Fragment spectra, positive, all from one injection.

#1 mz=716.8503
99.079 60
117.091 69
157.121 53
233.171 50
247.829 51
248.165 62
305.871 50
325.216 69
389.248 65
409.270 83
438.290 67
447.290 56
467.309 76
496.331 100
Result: Fragments with one fitting formula: 117.091 C6H13O2+. Observed at 658 s.

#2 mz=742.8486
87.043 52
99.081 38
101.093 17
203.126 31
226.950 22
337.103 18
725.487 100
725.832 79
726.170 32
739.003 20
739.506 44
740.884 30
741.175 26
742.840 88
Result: Fragments with one fitting formula: 99.081 C6H11O+, 87.043 C4H7O2+. Observed at 659 s.

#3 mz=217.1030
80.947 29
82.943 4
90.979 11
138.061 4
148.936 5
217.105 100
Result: Likely inorganic or metal-containing ion. Estimated probability 0.80. Observed at 659 s.

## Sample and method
Sample origin: Homo sapiens
MS platform: maXis
Preparation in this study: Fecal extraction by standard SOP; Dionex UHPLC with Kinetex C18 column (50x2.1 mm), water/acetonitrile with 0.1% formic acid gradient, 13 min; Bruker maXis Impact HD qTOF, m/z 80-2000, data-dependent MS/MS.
Material: feces
Data set: Danone fermentation study
